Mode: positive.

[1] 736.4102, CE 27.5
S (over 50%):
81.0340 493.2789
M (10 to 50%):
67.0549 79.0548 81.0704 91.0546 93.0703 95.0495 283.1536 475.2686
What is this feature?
Small ions: 95.0495 C6H7O+, 93.0703 C7H9+, 91.0546 C7H7+, 81.0704 C6H9+, 81.0340 C5H5O+, 79.0548 C6H7+, 67.0549 C5H7+.

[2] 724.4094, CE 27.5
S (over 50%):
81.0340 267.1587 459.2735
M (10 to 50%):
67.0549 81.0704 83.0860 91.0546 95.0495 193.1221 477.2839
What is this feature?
Small ions: 95.0495 C6H7O+, 91.0546 C7H7+, 83.0860 C6H11+, 81.0704 C6H9+, 81.0340 C5H5O+, 67.0549 C5H7+.

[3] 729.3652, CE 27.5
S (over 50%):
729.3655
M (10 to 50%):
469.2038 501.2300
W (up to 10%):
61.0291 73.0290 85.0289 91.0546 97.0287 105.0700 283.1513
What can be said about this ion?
Ion formula probably C34H58NaO15+.
Peak assignments: m/z 729.3655 C34H58NaO15+ (precursor); m/z 501.2300 C22H38NaO11+; m/z 469.2038 C21H34NaO10+; m/z 283.1513 C13H24NaO5+; m/z 105.0700 C8H9+; m/z 97.0287 C5H5O2+; m/z 91.0546 C7H7+; m/z 85.0289 C4H5O2+; m/z 73.0290 C3H5O2+; m/z 61.0291 C2H5O2+

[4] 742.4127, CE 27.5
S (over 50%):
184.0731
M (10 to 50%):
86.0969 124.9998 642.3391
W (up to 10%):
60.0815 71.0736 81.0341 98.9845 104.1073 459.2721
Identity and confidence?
Small ions: 86.0969 C5H12N+. Tentative formulas, best first: C34H65NO14P+ (92% of fragment height).

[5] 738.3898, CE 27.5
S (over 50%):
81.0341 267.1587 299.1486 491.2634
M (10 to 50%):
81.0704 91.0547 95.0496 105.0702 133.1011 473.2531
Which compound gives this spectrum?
Ion formula probably C34H60NO16+.
Peak assignments: m/z 299.1486 C15H23O6+; m/z 267.1587 C15H23O4+; m/z 133.1011 C10H13+; m/z 105.0702 C8H9+; m/z 95.0496 C6H7O+; m/z 91.0547 C7H7+; m/z 81.0704 C6H9+; m/z 81.0341 C5H5O+

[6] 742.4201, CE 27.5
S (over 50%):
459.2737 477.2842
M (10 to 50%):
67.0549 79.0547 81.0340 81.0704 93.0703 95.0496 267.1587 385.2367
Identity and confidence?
Small ions: 95.0496 C6H7O+, 93.0703 C7H9+, 81.0704 C6H9+, 81.0340 C5H5O+, 79.0547 C6H7+, 67.0549 C5H7+.

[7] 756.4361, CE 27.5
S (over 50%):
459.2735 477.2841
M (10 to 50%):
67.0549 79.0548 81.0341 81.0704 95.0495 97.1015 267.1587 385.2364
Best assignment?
Small ions: 97.1015 C7H13+, 95.0495 C6H7O+, 81.0704 C6H9+, 81.0341 C5H5O+, 79.0548 C6H7+, 67.0549 C5H7+.

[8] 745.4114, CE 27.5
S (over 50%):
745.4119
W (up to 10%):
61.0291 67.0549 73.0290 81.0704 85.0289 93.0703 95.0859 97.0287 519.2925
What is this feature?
Ion C39H62NaO12+, likely [M+Na]+ of C39H62O12; structure open.
Peak assignments: m/z 745.4119 C39H62NaO12+ (precursor); m/z 519.2925 C27H44NaO8+; m/z 97.0287 C5H5O2+; m/z 95.0859 C7H11+; m/z 93.0703 C7H9+; m/z 85.0289 C4H5O2+; m/z 81.0704 C6H9+; m/z 73.0290 C3H5O2+; m/z 67.0549 C5H7+; m/z 61.0291 C2H5O2+

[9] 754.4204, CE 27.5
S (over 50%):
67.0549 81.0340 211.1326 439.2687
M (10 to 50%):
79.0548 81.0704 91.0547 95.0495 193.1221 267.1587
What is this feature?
Tentative formulas, best first: C35H64NO16+ (96% of fragment height). Top candidate: [M+NH4]+ of C35H60O16. Assuming C35H64NO16+: main product ions: 439.2687 C24H39O7+, 267.1587 C15H23O4+, 211.1326 C12H19O3+, 193.1221 C12H17O2+, 95.0495 C6H7O+, 91.0547 C7H7+, 81.0704 C6H9+, 81.0340 C5H5O+, 79.0548 C6H7+, 67.0549 C5H7+.

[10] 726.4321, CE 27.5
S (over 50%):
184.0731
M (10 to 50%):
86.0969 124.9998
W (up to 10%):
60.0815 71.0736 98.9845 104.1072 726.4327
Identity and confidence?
Small ions: 86.0969 C5H12N+. Tentative formulas, best first: C38H65NO10P+ (87% of fragment height).

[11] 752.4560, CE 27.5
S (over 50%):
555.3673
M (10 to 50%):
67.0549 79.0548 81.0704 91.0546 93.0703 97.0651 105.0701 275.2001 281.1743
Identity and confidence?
Ion formula probably C40H66NO12+.
Peak assignments: m/z 555.3673 C34H51O6+; m/z 281.1743 C16H25O4+; m/z 275.2001 C18H27O2+; m/z 105.0701 C8H9+; m/z 97.0651 C6H9O+; m/z 93.0703 C7H9+; m/z 91.0546 C7H7+; m/z 81.0704 C6H9+; m/z 79.0548 C6H7+; m/z 67.0549 C5H7+

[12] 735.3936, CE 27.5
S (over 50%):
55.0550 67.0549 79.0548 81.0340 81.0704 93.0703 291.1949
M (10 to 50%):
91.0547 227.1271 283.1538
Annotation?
Tentative formulas, best first: C39H59O13+ (90% of fragment height). Top candidate: [M+H]+ of C39H58O13. Assuming C39H59O13+: fragments: 291.1949 C18H27O3+, 283.1538 C15H23O5+, 227.1271 C12H19O4+, 93.0703 C7H9+, 91.0547 C7H7+, 81.0704 C6H9+, 81.0340 C5H5O+, 79.0548 C6H7+, 67.0549 C5H7+, 55.0550 C4H7+.

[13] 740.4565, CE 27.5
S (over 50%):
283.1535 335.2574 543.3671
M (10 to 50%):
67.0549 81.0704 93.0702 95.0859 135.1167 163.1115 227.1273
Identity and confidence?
Ion formula probably C39H66NO12+.
Peak assignments: m/z 543.3671 C33H51O6+; m/z 335.2574 C21H35O3+; m/z 283.1535 C15H23O5+; m/z 227.1273 C12H19O4+; m/z 163.1115 C11H15O+; m/z 135.1167 C10H15+; m/z 95.0859 C7H11+; m/z 93.0702 C7H9+; m/z 81.0704 C6H9+; m/z 67.0549 C5H7+

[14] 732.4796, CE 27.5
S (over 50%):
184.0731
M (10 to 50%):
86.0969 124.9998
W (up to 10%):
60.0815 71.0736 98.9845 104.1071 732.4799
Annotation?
Tentative formulas, best first: C38H71NO10P+ (96% of fragment height). Top candidate: [M+H]+ of C38H70NO10P. Assuming C38H71NO10P+: peaks explained: 184.0731 C5H15NO4P+, 124.9998 C2H6O4P+, 86.0969 C5H12N+, 60.0815 C3H10N+.

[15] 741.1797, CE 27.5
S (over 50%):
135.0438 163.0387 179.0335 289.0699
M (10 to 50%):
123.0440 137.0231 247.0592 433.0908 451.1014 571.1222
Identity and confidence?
Likely cinchonain IIa, O=C1CC(c2ccc(O)c(O)c2)c2c(cc(O)c3c2OC(c2ccc(O)c(O)c2)C(O)C3c2c(O)cc(O)c3c2OC(c2ccc(O)c(O)c2)C(O)C3)O1 (C39H32O15, [M+H]+).
Structure candidates for C39H32O15 [M+H]+, most likely first: cinchonain IIa, O=C1CC(c2ccc(O)c(O)c2)c2c(cc(O)c3c2OC(c2ccc(O)c(O)c2)C(O)C3c2c(O)cc(O)c3c2OC(c2ccc(O)c(O)c2)C(O)C3)O1 (74%); other (26%)
Peak assignments: m/z 571.1222 C31H23O11+; m/z 451.1014 C24H19O9+; m/z 433.0908 C24H17O8+; m/z 289.0699 C15H13O6+ from *c1c(O)cc(O)c2c1OC(c1ccc(O)c(O)c1)C(O)C2; m/z 179.0335 C9H7O4+; m/z 163.0387 C9H7O3+; m/z 137.0231 C7H5O3+; m/z 135.0438 C8H7O2+; m/z 123.0440 C7H7O2+

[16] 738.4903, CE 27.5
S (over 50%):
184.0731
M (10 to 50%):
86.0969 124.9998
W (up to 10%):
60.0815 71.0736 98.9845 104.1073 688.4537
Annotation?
Tentative formulas, best first: C37H73NO11P+ (89% of fragment height); C42H69NNaO8+ (89% of fragment height). Assuming C37H73NO11P+: fragment formulas: 688.4537 C36H67NO9P+, 184.0731 C5H15NO4P+, 124.9998 C2H6O4P+, 86.0969 C5H12N+, 60.0815 C3H10N+.

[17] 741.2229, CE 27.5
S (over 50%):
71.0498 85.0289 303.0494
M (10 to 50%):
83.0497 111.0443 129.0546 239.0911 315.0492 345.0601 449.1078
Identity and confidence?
Tentatively CC1OC(OC2C(C)OC(Oc3c(-c4ccc(O)c(O)c4)oc4cc(O)cc(O)c4c3=O)C(OC3OC(C)C(O)C(O)C3O)C2O)C(O)C(O)C1O or a related isomer (C33H40O19, [M+H]+).
Peak assignments: m/z 449.1078 C21H21O11+; m/z 345.0601 C17H13O8+; m/z 315.0492 C16H11O7+; m/z 303.0494 C15H11O7+; m/z 239.0911 C12H15O5+; m/z 129.0546 C6H9O3+; m/z 111.0443 C6H7O2+; m/z 85.0289 C4H5O2+; m/z 83.0497 C5H7O+; m/z 71.0498 C4H7O+

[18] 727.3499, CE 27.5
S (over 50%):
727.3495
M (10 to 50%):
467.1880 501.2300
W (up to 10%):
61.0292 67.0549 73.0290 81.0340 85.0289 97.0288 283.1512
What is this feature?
Small ions: 97.0288 C5H5O2+, 85.0289 C4H5O2+, 81.0340 C5H5O+, 73.0290 C3H5O2+, 67.0549 C5H7+. Tentative formulas, best first: C34H56NaO15+ (90% of fragment height).

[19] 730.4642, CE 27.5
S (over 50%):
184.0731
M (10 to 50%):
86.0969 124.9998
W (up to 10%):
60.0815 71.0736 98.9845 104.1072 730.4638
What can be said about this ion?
Likely the lipid PC 30:4;O2 (C38H69NO10P, [M]+).
Peak assignments: m/z 730.4638 C38H69NO10P+ (precursor); m/z 184.0731 C5H15NO4P+; m/z 124.9998 C2H6O4P+; m/z 86.0969 C5H12N+; m/z 60.0815 C3H10N+

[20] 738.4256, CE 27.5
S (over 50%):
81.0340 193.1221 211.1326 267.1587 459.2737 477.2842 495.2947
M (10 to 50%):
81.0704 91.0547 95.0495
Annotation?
Ion C35H64NO15+, likely [M+NH4]+ of C35H60O15; structure open.
Peak assignments: m/z 267.1587 C15H23O4+; m/z 211.1326 C12H19O3+; m/z 193.1221 C12H17O2+; m/z 95.0495 C6H7O+; m/z 91.0547 C7H7+; m/z 81.0704 C6H9+; m/z 81.0340 C5H5O+

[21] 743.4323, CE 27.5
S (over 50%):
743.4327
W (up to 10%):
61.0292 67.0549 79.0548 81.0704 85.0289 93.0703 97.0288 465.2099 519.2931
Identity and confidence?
Small ions: 97.0288 C5H5O2+, 93.0703 C7H9+, 85.0289 C4H5O2+, 81.0704 C6H9+, 79.0548 C6H7+, 67.0549 C5H7+.

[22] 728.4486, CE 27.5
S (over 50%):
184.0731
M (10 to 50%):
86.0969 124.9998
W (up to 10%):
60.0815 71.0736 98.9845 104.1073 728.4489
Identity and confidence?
Tentatively the lipid PS 32:4 (C38H66NO10P, [M+H]+).
Peak assignments: m/z 728.4489 C38H67NO10P+ (precursor); m/z 184.0731 C5H15NO4P+; m/z 124.9998 C2H6O4P+; m/z 86.0969 C5H12N+; m/z 60.0815 C3H10N+

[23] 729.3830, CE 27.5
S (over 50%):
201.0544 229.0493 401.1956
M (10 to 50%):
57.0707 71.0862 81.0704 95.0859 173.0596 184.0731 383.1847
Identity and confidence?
Small ions: 95.0859 C7H11+, 81.0704 C6H9+, 71.0862 C5H11+.

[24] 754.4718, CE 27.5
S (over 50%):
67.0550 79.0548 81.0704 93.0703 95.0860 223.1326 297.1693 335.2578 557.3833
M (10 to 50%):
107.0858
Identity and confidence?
Small ions: 107.0858 C8H11+, 95.0860 C7H11+, 93.0703 C7H9+, 81.0704 C6H9+, 79.0548 C6H7+, 67.0550 C5H7+.

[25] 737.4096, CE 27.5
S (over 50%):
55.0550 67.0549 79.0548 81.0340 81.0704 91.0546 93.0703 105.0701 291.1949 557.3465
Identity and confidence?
Ion formula probably C39H61O13+.
Peak assignments: m/z 557.3465 C33H49O7+; m/z 291.1949 C18H27O3+; m/z 105.0701 C8H9+; m/z 93.0703 C7H9+; m/z 91.0546 C7H7+; m/z 81.0704 C6H9+; m/z 81.0340 C5H5O+; m/z 79.0548 C6H7+; m/z 67.0549 C5H7+; m/z 55.0550 C4H7+

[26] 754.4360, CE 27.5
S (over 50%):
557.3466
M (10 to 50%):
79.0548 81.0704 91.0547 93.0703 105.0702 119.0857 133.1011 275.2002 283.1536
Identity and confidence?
Ion C39H64NO13+, likely [M+NH4]+ of C39H60O13; structure open.
Peak assignments: m/z 557.3466 C33H49O7+; m/z 283.1536 C15H23O5+; m/z 275.2002 C18H27O2+; m/z 133.1011 C10H13+; m/z 119.0857 C9H11+; m/z 105.0702 C8H9+; m/z 93.0703 C7H9+; m/z 91.0547 C7H7+; m/z 81.0704 C6H9+; m/z 79.0548 C6H7+

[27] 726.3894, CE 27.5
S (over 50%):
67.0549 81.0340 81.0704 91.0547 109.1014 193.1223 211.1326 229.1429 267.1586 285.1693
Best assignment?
Tentative formulas, best first: C33H60NO16+ (95% of fragment height). Assuming C33H60NO16+: assigned ions: 285.1693 C15H25O5+, 267.1586 C15H23O4+, 229.1429 C12H21O4+, 211.1326 C12H19O3+, 193.1223 C12H17O2+, 109.1014 C8H13+, 91.0547 C7H7+, 81.0704 C6H9+, 81.0340 C5H5O+, 67.0549 C5H7+.

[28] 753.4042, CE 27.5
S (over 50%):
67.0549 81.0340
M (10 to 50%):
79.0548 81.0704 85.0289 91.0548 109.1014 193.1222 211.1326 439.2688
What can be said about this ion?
Tentative formulas, best first: C39H61O14+ (91% of fragment height). Top candidate: [M+H]+ of C39H60O14. Assuming C39H61O14+: fragments: 439.2688 C24H39O7+, 211.1326 C12H19O3+, 193.1222 C12H17O2+, 109.1014 C8H13+, 91.0548 C7H7+, 85.0289 C4H5O2+, 81.0704 C6H9+, 81.0340 C5H5O+, 79.0548 C6H7+, 67.0549 C5H7+.

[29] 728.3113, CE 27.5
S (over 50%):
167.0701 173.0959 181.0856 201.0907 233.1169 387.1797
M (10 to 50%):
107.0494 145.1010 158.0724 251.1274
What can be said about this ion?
Ion formula probably C34H50NO16+.
Peak assignments: m/z 387.1797 C22H27O6+; m/z 251.1274 C14H19O4+; m/z 233.1169 C14H17O3+; m/z 201.0907 C13H13O2+; m/z 181.0856 C10H13O3+; m/z 173.0959 C12H13O+; m/z 167.0701 C9H11O3+; m/z 158.0724 C11H10O+•; m/z 145.1010 C11H13+; m/z 107.0494 C7H7O+

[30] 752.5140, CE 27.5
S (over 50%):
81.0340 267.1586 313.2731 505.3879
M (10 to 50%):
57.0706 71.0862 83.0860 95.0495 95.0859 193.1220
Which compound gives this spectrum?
Small ions: 95.0859 C7H11+, 95.0495 C6H7O+, 83.0860 C6H11+, 81.0340 C5H5O+, 71.0862 C5H11+.

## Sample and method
Species named by the depositors: Houttuynia cordata
Mass spectrometer: Q Exactive
Title: Reference metabolome of Houttuynia cordata, several tissues, redundant spectra removed
